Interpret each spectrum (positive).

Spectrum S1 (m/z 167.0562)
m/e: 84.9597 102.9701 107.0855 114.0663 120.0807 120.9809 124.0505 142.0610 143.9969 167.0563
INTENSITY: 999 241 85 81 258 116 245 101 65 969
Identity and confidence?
C6H7N4O2+; most likely C6H6N4O2 as [M+H]+. No structure assigned. Some main peaks are unassigned, so the spectrum may be mixed. Eluted at 306 s.

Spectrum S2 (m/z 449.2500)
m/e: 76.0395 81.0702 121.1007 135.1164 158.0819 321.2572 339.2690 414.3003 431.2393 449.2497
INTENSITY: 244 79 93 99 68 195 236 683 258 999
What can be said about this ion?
Ion formula C23H38NaO7+; adduct and structure open. This scan alone may not settle the call. Eluted at 307 s.

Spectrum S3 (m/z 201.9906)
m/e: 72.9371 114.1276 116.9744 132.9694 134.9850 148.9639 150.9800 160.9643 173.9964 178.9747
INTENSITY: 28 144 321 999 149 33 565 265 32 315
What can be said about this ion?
Reads as inorganic or metal-containing ion. Confidence 0.80. Eluted at 308 s.

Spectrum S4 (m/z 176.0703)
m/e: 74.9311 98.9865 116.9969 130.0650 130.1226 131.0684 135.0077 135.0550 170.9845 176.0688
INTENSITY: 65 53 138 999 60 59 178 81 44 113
annotation: - - - [C9H8N+] - - - - - [C10H10NO2+ precursor]
What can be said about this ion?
Tentatively Indole-3-acetic acid, O=C(O)Cc1c[nH]c2ccccc12 (C10H9NO2, [M+H]+). Confidence 0.56. Eluted at 305 s.
Candidates for C10H9NO2 [M+H]+, with the chance of each: 56% Indole-3-acetic acid, O=C(O)Cc1c[nH]c2ccccc12; 44% not listed

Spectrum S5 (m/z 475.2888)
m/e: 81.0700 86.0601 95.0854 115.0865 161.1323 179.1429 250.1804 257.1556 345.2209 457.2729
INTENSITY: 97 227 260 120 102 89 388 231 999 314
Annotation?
Tentative composition C24H43O9+. This scan alone may not settle the call. Some main peaks are unassigned, so the spectrum may be mixed. Eluted at 306 s.

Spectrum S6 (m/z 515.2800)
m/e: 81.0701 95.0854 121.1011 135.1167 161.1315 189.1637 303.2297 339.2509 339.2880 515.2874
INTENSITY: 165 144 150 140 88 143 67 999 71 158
annotation: [C6H9+] [C7H11+] [C9H13+] [C10H15+] [C12H17+] [C14H21+] [C18H32NaO2+] [C18H36NaO4+] - [C24H44NaO10+ precursor]
Which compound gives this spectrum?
C24H44NaO10+; most likely C24H44O10 as [M+Na]+. No structure assigned. This ion alone may not settle the call. Confidence 0.79. Eluted at 306 s.

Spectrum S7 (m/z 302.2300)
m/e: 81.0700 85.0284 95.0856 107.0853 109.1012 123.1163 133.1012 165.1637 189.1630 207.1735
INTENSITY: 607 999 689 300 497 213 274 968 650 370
annotation: [C6H9+] [C4H5O2+] [C7H11+] [C8H11+] [C8H13+] [C9H15+] [C10H13+] [C12H21+] [C14H21+] [C14H23O+]
What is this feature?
Tentative composition C16H32NO4+. Confidence 0.72. Eluted at 307 s.

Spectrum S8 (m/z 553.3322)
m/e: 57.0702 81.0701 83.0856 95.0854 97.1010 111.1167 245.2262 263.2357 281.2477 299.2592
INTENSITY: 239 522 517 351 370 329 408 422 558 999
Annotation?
Low-mass fragments fit 111.1167 C8H15+, 97.1010 C7H13+, 95.0854 C7H11+, 83.0856 C6H11+, 81.0701 C6H9+, 57.0702 C4H9+. Formula: undetermined. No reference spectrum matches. Eluted at 305 s.

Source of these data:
Organism or sample type: Homo sapiens
Instrument: Q Exactive
Study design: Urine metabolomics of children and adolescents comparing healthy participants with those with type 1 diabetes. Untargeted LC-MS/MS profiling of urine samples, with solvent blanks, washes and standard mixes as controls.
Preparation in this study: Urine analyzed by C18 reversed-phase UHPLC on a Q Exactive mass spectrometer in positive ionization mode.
This injection: method: C18 RP-UHPLC positive mode, Q Exactive; clinical group: type 1 diabetes; material: urine
Dataset: SEED Grants - - Urine
